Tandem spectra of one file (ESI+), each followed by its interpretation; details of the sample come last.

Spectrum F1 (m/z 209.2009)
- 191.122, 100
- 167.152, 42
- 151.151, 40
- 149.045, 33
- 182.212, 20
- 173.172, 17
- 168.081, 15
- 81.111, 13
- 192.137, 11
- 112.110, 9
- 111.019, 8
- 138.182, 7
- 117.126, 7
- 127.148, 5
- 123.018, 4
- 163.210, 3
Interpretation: Small ions: 127.148 C9H19+. RT = 5304 s

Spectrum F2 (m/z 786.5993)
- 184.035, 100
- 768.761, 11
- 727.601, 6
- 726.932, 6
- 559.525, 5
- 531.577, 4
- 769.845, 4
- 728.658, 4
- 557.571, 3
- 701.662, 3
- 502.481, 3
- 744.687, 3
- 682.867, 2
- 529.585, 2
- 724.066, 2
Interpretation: Tentative composition C44H85NO8P+. RT = 5307 s

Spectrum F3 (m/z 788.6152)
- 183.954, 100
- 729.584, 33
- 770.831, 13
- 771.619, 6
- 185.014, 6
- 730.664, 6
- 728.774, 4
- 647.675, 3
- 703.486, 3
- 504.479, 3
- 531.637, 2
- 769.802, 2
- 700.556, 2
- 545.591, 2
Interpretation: Tentative composition C44H87NO8P+. RT = 5314 s

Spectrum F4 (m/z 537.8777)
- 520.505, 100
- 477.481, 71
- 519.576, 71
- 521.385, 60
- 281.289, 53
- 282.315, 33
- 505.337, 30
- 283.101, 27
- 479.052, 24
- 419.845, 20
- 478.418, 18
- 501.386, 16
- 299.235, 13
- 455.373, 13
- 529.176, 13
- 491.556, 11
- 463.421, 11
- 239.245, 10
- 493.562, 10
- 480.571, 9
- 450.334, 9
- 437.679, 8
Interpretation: Reads as inorganic or metal-containing ion. This scan alone may not settle the call. Confidence 0.78. RT = 5350 s

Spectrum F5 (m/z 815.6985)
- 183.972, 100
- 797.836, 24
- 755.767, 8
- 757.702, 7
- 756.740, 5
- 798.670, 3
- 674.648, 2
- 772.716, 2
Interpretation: Tentative composition C47H96N2O6P+. This ion alone may not settle the call. Much of the strong signal is not assigned to this ion. RT = 5360 s

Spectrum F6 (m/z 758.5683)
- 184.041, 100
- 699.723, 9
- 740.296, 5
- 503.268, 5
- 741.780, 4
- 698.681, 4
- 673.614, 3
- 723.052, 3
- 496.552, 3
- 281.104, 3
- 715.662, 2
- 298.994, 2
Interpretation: Tentative composition C42H81NO8P+. This ion alone may not settle the call. RT = 5376 s

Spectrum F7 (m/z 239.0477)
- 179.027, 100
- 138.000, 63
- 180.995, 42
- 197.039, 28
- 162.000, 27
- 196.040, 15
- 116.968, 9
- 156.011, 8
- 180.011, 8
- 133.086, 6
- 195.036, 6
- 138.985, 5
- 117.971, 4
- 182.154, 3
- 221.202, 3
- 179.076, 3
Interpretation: Formula candidates: C10H11N2O3S+, score 0.52. If right, neutral C10H10N2O3S, [M+H]+. Under C10H11N2O3S+: peaks explained: 180.995 C8H5O3S+, 180.011 C8H6NO2S+, 179.027 C8H7N2OS+, 156.011 C6H6NO2S+, 138.000 C6H4NOS+. Mass differences fit C2H4O2 to 179.027. RT = 5396 s

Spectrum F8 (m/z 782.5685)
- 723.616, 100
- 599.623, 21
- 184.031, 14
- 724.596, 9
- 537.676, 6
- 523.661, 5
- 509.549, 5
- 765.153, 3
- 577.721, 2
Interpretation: Ion formula C42H82NNaO8P+; adduct and structure open. This scan alone may not settle the call. Much of the strong signal is not assigned to this ion. RT = 5401 s

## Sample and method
Species: Papio anubis
Mass spectrometer: LTQ Orbitrap Velos (Thermo Scientific)
Preparation in this study: Lipid extraction from fetal left ventricle tissue; nanoACQUITY UPLC HSS T3 reverse-phase column, positive ESI, LTQ Orbitrap Velos, m/z 200-2000.
Material: fetal cardiac tissue
Data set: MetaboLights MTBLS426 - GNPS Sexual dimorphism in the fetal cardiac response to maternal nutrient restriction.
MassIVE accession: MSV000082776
